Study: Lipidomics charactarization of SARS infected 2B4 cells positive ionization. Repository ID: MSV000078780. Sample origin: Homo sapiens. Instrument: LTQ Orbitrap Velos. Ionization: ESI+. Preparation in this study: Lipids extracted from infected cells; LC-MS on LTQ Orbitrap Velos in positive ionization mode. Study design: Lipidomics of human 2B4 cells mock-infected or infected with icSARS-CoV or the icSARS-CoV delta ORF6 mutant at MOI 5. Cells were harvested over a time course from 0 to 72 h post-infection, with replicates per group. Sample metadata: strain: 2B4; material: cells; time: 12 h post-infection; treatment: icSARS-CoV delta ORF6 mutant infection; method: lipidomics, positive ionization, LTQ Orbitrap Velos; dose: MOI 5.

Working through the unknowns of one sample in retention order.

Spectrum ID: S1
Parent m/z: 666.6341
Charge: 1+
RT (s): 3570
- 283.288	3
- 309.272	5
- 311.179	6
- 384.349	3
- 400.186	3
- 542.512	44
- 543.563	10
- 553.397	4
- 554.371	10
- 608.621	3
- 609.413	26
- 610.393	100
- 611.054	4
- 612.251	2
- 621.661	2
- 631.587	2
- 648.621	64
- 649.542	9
Best ion formula, uncertain: C42H84NO4+.

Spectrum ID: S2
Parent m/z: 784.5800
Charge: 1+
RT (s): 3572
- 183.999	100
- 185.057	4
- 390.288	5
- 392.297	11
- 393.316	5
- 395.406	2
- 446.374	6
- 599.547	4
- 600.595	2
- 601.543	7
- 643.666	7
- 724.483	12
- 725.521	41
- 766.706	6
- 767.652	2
A weak lead: PC 36:3, C44H82NO8P, [M+H]+. (p = 0.57).
Peak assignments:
  183.999 = C3H7NO6P+
  446.374 = C25H53NO3P+

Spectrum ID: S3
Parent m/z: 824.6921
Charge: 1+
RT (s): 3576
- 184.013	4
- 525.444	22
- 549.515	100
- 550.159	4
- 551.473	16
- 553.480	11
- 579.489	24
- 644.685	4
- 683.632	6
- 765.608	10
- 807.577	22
Best ion formula, uncertain: C49H94NO8+. A better scan would help confirm this.

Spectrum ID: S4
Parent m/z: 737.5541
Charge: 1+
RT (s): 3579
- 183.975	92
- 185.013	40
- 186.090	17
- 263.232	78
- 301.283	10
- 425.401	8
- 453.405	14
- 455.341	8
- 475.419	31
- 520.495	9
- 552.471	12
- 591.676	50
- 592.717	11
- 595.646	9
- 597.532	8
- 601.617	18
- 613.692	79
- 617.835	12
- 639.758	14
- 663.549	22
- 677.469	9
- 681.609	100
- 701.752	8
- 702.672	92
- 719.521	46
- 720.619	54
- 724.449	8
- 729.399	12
Best ion formula, uncertain: C42H78N2O6P+. A better scan would help confirm this.

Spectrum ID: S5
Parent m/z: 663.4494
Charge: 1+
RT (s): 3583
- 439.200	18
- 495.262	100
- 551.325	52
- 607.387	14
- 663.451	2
Likely Tris(2,4-di-tert-butylphenyl)phosphate, CC(C)(C)c1ccc(OP(=O)(Oc2ccc(C(C)(C)C)cc2C(C)(C)C)Oc2ccc(C(C)(C)C)cc2C(C)(C)C)c(C(C)(C)C)c1 or a close isomer (C42H63O4P, [M+H]+). (p = 0.75).
Candidates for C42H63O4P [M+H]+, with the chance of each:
  Tris(2,4-di-tert-butylphenyl)phosphate, CC(C)(C)c1ccc(OP(=O)(Oc2ccc(C(C)(C)C)cc2C(C)(C)C)Oc2ccc(C(C)(C)C)cc2C(C)(C)C)c(C(C)(C)C)c1 40%
  tris(3,5-ditert-butylphenyl) phosphate, CC(C)(C)c1cc(OP(=O)(Oc2cc(C(C)(C)C)cc(C(C)(C)C)c2)Oc2cc(C(C)(C)C)cc(C(C)(C)C)c2)cc(C(C)(C)C)c1 4%
  other 56%
Peak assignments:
  439.200 = C26H32O4P+
  495.262 = C30H40O4P+ (C12H24 lost)
  551.325 = C34H48O4P+ (C8H16 lost)
  607.387 = C38H56O4P+ (C4H8 lost)
  663.451 = C42H64O4P+ (precursor)

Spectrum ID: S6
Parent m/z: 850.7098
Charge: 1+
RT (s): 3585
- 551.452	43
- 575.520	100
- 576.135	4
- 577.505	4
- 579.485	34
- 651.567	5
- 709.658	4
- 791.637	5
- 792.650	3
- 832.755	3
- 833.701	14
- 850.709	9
Best ion formula, uncertain: C51H96NO8+. A better scan would help confirm this. (p = 0.88).
Peak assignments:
  551.452 = C33H61NO5+•
  575.520 = C34H71O6+
  791.637 = C48H87O8+ (C3H9N lost)
  850.709 = C51H96NO8+ (precursor)

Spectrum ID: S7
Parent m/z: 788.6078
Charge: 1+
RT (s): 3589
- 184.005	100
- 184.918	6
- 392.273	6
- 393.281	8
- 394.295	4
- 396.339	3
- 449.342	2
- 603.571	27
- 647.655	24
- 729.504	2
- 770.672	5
Best ion formula, uncertain: C44H87NO8P+. A better scan would help confirm this.

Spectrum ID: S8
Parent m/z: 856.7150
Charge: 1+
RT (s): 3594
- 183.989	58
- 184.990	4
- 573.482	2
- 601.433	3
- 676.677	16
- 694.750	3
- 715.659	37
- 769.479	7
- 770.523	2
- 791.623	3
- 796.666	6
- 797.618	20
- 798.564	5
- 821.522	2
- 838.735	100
Best ion formula, uncertain: C50H98NO9+. A better scan would help confirm this.

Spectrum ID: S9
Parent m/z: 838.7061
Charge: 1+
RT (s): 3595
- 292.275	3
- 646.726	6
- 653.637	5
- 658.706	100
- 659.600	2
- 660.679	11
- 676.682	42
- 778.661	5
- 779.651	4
Composition C50H96NO8+; not identified further. A better scan would help confirm this.

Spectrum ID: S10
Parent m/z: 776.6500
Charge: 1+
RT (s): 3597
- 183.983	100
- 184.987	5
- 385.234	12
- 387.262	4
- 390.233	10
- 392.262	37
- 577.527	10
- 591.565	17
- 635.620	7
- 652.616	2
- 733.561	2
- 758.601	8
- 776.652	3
Best ion formula, uncertain: C44H91NO7P+. A better scan would help confirm this. Much of the strong signal is not assigned to this ion.

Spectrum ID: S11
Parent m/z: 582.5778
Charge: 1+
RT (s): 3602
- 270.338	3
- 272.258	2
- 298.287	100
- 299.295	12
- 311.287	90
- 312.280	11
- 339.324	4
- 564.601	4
Composition C37H76NO3+; not identified further. A better scan would help confirm this.

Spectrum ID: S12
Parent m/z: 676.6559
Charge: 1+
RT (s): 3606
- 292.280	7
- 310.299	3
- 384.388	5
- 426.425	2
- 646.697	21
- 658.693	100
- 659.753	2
Composition C44H86NO3+; not identified further. A better scan would help confirm this. Much of the strong signal is not assigned to this ion.

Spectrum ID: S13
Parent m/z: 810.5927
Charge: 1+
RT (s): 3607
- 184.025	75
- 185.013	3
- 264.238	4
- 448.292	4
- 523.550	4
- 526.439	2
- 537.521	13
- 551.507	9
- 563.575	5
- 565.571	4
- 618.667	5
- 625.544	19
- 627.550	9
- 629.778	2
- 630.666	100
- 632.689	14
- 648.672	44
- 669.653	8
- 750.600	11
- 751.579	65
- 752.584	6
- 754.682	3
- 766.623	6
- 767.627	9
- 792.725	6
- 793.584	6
Best ion formula, uncertain: C44H86NNaO8P+. (p = 0.65).
Peak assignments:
  537.521 = C35H69O3+
  563.575 = C38H75O2+

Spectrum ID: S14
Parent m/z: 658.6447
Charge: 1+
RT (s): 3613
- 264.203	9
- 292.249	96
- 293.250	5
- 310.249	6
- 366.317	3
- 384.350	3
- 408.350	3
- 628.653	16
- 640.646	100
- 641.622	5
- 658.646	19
Best ion formula, uncertain: C44H84NO2+. A better scan would help confirm this. Much of the strong signal is not assigned to this ion.

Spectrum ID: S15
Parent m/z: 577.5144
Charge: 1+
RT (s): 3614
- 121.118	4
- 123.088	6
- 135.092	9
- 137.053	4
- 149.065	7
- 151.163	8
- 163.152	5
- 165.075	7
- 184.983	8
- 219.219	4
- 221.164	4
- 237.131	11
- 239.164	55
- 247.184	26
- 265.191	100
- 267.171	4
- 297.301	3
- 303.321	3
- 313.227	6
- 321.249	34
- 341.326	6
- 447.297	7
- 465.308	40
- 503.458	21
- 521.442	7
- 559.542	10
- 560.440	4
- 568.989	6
Composition C37H69O4+; not identified further. A better scan would help confirm this.

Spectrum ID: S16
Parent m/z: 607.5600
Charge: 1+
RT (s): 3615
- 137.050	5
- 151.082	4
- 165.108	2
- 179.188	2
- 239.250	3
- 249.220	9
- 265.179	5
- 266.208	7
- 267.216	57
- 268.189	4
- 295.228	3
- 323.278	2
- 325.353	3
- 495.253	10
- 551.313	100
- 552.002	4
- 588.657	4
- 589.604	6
Best ion formula, uncertain: C39H75O4+. A better scan would help confirm this.

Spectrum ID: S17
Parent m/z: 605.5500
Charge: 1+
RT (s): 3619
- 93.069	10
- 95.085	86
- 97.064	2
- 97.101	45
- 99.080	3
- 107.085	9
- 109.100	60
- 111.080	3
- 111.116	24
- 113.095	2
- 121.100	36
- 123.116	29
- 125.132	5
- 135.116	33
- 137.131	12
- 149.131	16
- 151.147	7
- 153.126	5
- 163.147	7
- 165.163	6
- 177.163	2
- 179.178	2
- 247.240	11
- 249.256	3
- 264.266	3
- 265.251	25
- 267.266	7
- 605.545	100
Low-mass fragments fit 165.163 C12H21+, 163.147 C12H19+, 151.147 C11H19+, 149.131 C11H17+, 137.131 C10H17+, 135.116 C10H15+, 125.132 C9H17+, 123.116 C9H15+, 121.100 C9H13+, 111.116 C8H15+, 109.100 C8H13+, 107.085 C8H11+, 97.101 C7H13+, 95.085 C7H11+, 93.069 C7H9+.

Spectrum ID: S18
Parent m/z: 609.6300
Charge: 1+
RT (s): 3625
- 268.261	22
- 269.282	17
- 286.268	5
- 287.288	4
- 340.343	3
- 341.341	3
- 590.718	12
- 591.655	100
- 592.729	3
Reads as inorganic or metal-containing ion. (p = 0.80)

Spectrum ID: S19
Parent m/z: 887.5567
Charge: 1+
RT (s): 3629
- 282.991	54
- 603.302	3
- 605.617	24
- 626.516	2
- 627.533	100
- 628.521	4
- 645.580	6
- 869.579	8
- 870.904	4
Probably PI 38:4, C47H83O13P, as [M+H]+. (p = 0.71).
Peak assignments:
  605.617 = C41H81O2+
  627.533 = C41H71O4+
  645.580 = C42H77O4+
